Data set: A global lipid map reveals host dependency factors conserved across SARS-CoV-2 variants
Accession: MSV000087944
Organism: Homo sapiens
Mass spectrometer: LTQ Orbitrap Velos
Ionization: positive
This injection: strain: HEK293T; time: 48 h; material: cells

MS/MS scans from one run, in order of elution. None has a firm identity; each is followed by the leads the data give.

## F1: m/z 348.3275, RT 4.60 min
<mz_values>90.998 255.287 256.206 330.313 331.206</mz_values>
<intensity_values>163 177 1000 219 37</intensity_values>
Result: Ion formula probably C23H42NO+. Much of the strong signal is not assigned to this ion.

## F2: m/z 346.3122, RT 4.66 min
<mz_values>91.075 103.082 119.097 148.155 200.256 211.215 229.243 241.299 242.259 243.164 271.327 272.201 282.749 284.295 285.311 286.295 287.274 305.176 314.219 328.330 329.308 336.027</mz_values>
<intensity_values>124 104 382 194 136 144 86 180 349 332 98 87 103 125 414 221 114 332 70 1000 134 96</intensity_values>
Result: Ion formula probably C23H40NO+. This scan alone may not settle the call. Much of the strong signal is not assigned to this ion.

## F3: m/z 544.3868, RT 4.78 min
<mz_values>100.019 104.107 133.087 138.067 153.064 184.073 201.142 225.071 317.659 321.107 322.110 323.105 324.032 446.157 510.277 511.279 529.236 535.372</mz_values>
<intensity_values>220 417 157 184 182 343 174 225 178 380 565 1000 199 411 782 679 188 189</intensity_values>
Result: Fragments with one fitting formula: 138.067 C6H8N3O+, 133.087 C6H13O3+, 104.107 C5H14NO+.

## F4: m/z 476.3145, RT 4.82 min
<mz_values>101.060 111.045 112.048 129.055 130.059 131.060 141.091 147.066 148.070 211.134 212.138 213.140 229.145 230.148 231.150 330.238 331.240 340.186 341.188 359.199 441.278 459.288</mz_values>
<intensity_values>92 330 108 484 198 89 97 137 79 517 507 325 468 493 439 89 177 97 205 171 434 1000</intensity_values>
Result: Losses from the precursor: NH3 to 459.288, H2O + NH3 to 441.278. Fragments with one fitting formula: 147.066 C6H11O4+, 141.091 C8H13O2+, 129.055 C6H9O3+, 111.045 C6H7O2+, 101.060 C5H9O2+.

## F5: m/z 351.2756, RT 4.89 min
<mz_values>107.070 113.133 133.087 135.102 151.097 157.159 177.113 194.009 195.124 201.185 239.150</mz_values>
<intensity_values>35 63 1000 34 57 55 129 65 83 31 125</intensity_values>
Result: Tentatively 3,6,9,12,15-Pentaoxatricosan-1-ol, CCCCCCCCOCCOCCOCCOCCOCCO (C18H38O6, [M+H]+). Likely class: Organooxygen compounds.
Possible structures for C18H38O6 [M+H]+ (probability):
  3,6,9,12,15-Pentaoxatricosan-1-ol, CCCCCCCCOCCOCCOCCOCCOCCO, p=0.70
  other, p=0.30
Peaks:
  239.150 = C10H23O6+
  195.124 = C8H19O5+
  177.113 = C8H17O4+
  157.159 = C10H21O+
  151.097 = C6H15O4+
  133.087 = C6H13O3+
  113.133 = C8H17+

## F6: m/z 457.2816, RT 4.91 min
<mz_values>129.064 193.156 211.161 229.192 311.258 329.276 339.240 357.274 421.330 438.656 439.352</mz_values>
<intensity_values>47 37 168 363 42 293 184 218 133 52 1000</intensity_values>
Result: Ion formula probably C24H41O8+. This scan alone may not settle the call. Much of the strong signal is not assigned to this ion.

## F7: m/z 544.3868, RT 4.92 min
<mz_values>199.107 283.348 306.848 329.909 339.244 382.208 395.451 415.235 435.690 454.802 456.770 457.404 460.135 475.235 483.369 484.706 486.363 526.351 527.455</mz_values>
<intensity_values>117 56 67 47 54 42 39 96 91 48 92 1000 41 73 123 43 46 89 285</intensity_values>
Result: Ion formula probably C29H54NO8+. This scan alone may not settle the call. Much of the strong signal is not assigned to this ion.

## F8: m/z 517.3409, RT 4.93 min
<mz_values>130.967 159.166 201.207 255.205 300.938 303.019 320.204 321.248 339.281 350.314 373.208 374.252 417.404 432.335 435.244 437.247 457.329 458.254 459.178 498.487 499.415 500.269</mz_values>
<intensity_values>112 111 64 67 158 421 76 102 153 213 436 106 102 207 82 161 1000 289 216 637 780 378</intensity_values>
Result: Ion formula probably C28H45N4O5+. This scan alone may not settle the call. Much of the strong signal is not assigned to this ion.

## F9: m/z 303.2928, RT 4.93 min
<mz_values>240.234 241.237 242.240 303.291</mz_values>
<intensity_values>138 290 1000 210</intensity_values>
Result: Ion formula probably C17H37N2O2+. The selected precursor is its M+2 isotope peak.

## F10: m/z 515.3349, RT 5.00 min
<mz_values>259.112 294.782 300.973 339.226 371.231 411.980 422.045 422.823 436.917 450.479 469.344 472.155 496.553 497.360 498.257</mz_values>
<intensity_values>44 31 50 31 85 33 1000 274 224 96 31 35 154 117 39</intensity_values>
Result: The ion is C26H47N2O8+. Another ion of the same compound would help confirm this. Much of the strong signal is not assigned to this ion.

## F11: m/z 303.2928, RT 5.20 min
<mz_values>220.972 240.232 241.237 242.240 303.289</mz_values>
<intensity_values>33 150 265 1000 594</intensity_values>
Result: Ion formula probably C17H37N2O2+. The selected precursor is its M+2 isotope peak.

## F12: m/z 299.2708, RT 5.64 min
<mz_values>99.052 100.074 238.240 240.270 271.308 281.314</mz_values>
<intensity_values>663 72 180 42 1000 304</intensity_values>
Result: The ion is C17H35N2O2+. This scan alone may not settle the call. Much of the strong signal is not assigned to this ion.

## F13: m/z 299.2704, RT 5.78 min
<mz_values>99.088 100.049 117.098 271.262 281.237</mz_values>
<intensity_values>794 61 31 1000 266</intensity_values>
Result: The ion is C17H35N2O2+. This scan alone may not settle the call.

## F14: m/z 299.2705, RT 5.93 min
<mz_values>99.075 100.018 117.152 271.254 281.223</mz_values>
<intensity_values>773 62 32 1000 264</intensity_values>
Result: The ion is C17H35N2O2+. This scan alone may not settle the call. Much of the strong signal is not assigned to this ion.

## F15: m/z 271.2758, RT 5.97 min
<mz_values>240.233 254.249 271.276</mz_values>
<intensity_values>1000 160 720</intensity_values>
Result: [M+H]+ of C16H34N2O; a weak lead is N-[3-(methylamino)propyl]dodecanamide, CCCCCCCCCCCC(=O)NCCCNC or something close to it.
Possible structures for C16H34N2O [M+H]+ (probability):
  N-[3-(methylamino)propyl]dodecanamide, CCCCCCCCCCCC(=O)NCCCNC, p=0.67
  other, p=0.33
Peaks:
  271.276 = precursor
  254.249 = C16H32NO+
  240.233 = C15H30NO+

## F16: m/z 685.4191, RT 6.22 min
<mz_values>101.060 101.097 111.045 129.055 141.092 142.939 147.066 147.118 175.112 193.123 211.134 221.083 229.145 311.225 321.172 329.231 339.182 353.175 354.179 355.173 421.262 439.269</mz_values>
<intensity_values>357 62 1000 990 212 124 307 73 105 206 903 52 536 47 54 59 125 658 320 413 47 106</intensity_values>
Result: Ion formula probably C36H61O12+.
Possible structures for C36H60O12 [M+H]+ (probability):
  O=C1CCCCC(=O)OCCCCCCOC(=O)CCCCC(=O)OCCCCCCOC(=O)CCCCC(=O)OCCCCCCO1 (in silico), p=0.13
  other, p=0.87
Peaks:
  339.182 = C18H27O6+
  321.172 = C18H25O5+
  229.145 = C12H21O4+
  221.083 = C12H13O4+
  211.134 = C12H19O3+
  193.123 = C12H17O2+
  175.112 = C12H15O+
  147.118 = C11H15+
  147.066 = C6H11O4+
  141.092 = C8H13O2+
  129.055 = C6H9O3+
  111.045 = C6H7O2+
  101.097 = C6H13O+
  101.060 = C5H9O2+

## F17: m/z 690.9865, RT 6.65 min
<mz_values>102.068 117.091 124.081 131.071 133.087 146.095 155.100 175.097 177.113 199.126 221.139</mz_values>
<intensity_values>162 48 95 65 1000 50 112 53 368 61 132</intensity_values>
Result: Fragments with one fitting formula: 133.087 C6H13O3+, 131.071 C6H11O3+.

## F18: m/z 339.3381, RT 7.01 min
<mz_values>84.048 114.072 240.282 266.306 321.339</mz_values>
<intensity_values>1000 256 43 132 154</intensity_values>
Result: Ion formula probably C21H43N2O+. This scan alone may not settle the call. Much of the strong signal is not assigned to this ion.

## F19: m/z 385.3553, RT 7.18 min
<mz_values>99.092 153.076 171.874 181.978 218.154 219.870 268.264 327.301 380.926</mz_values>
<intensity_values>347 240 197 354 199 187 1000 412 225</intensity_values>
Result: Fragments with one fitting formula: 153.076 C5H13O5+, 99.092 C5H11N2+.

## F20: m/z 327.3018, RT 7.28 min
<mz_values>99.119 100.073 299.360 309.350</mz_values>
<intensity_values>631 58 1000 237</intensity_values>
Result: Ion formula probably C19H39N2O2+. Much of the strong signal is not assigned to this ion.

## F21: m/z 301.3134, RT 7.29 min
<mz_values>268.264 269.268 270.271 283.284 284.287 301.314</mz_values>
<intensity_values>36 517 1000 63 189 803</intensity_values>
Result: Losses from the precursor: NH3 to 284.287, CH5N to 270.271.

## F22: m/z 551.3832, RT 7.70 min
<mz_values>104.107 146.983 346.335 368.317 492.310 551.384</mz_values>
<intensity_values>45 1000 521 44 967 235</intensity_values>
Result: Ion formula probably C32H52N2NaO4+. Another ion of the same compound would help confirm this.
Peaks:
  551.384 = precursor
  492.310 = C29H43NNaO4+
  368.317 = C22H42NO3+
  346.335 = C23H42N2+•
  104.107 = C5H14NO+
